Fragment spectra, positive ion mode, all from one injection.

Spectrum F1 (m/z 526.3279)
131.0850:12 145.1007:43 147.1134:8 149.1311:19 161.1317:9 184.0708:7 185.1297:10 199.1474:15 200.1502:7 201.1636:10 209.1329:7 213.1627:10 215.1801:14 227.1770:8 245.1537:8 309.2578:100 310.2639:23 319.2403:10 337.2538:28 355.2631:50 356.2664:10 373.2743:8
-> Tentative composition C26H50NNaO6P+. Another ion of the same compound would help confirm this. Confidence 0.86. RT = 5.8 min.
Assigned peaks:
- 215.1801 = C16H23+
- 209.1329 = C16H17+
- 145.1007 = C11H13+
- 131.0850 = C10H11+

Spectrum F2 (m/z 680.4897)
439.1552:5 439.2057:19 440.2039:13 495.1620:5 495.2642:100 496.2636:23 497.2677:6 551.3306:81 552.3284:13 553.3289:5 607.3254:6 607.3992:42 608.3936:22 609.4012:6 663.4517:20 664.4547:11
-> Tentative composition C42H67NO4P+. Class: Organic phosphoric acids and derivatives. Confidence 0.86. RT = 15.6 min.
Assigned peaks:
- 664.4547 = C41H63NO4P+ loss of CH4
- 663.4517 = C42H64O4P+ loss of NH3
- 552.3284 = C33H47NO4P+
- 551.3306 = C34H48O4P+
- 496.2636 = C29H39NO4P+
- 495.2642 = C30H40O4P+
- 439.2057 = C26H32O4P+

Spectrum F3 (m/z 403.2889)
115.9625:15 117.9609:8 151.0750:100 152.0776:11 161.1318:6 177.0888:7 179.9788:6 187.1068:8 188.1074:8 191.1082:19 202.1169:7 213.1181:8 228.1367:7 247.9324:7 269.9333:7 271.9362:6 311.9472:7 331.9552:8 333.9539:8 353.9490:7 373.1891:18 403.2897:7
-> Tentative composition C25H39O4+. This scan alone may not settle the call. Confidence 0.79. RT = 9.6 min.
Assigned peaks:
- 191.1082 = C12H15O2+
- 177.0888 = C11H13O2+
- 161.1318 = C12H17+
- 151.0750 = C9H11O2+

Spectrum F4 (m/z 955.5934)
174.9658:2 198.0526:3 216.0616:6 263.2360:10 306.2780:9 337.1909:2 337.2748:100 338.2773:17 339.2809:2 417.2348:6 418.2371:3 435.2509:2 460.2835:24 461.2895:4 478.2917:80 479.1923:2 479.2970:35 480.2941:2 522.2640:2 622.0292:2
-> Tentative composition C46H89N2O14P2+. Class: Glycerophospholipids. Confidence 0.82. RT = 6.5 min.
Assigned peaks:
- 306.2780 = C20H36NO+
- 263.2360 = C18H31O+
- 216.0616 = C5H15NO6P+

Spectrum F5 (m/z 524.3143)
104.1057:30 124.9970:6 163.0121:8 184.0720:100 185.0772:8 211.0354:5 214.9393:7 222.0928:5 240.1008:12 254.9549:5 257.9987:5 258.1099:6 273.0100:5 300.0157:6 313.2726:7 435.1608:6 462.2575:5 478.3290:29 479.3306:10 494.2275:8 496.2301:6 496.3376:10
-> Tentative composition C26H48NNaO6P+. Another ion of the same compound would help confirm this. Confidence 0.51. RT = 7.1 min.
Assigned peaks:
- 313.2726 = C19H37O3+
- 222.0928 = C15H12NO+
- 163.0121 = C3H9NaO4P+
- 104.1057 = C5H14NO+

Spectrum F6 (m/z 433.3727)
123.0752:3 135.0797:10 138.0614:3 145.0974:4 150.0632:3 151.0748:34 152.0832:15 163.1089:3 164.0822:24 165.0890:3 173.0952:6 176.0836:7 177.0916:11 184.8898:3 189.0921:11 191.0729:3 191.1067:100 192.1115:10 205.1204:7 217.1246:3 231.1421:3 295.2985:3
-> Tentative composition C28H49O3+. Confidence 0.62. RT = 13.9 min.
Ranked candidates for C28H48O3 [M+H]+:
- 13'-Hydroxy-gamma-tocopherol, Cc1c(O)cc2c(c1C)OC(C)(CCCC(C)CCCC(C)CCCC(C)CO)CC2: 10%
- Cc1c(O)cc2c(c1C)OC(C)(CCCC(C)CCCC(C)CCCC(C)C)C(O)C2 (in silico): 3%
- Cc1cc(O)c(C)c2c1OC(C)(CCCC(C)CCCC(C)CCCC(C)CO)CC2 (in silico): 3%
- other: 84%
Assigned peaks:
- 205.1204 = C13H17O2+
- 191.1067 = C12H15O2+
- 189.0921 = C12H13O2+
- 177.0916 = C11H13O2+
- 173.0952 = C12H13O+
- 151.0748 = C9H11O2+
- 135.0797 = C9H11O+

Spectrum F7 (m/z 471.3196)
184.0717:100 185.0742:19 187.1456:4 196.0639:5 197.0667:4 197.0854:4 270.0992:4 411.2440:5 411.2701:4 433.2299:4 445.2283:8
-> Tentative composition C21H48N2O7P+. Another ion of the same compound would help confirm this. Confidence 0.83. RT = 5.6 min.
Assigned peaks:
- 184.0717 = C5H15NO4P+

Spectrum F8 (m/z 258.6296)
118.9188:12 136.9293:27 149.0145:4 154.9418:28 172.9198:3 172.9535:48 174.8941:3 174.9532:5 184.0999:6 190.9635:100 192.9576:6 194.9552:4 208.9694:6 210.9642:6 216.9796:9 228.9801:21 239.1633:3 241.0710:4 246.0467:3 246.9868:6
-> Likely inorganic or metal-containing ion. Confidence 0.80. RT = 6.6 min

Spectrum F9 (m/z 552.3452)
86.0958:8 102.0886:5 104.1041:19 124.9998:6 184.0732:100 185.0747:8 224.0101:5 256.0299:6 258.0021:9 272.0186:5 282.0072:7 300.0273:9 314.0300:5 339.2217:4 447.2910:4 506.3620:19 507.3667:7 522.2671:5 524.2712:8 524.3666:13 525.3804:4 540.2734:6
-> A weak lead: LPC 22:5, C30H52NO7P, [M+H-H2O]+. Confidence 0.61. RT = 8.5 min.
Assigned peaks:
- 224.0101 = C9H7NO4P+
- 184.0732 = C5H15NO4P+
- 124.9998 = C2H6O4P+
- 86.0958 = C5H12N+

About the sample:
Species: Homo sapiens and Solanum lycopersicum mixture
Acquired on: maXis
Extract: 70/30 methanol/water, SPE Oasis HLB
Serum percent: 75
Material: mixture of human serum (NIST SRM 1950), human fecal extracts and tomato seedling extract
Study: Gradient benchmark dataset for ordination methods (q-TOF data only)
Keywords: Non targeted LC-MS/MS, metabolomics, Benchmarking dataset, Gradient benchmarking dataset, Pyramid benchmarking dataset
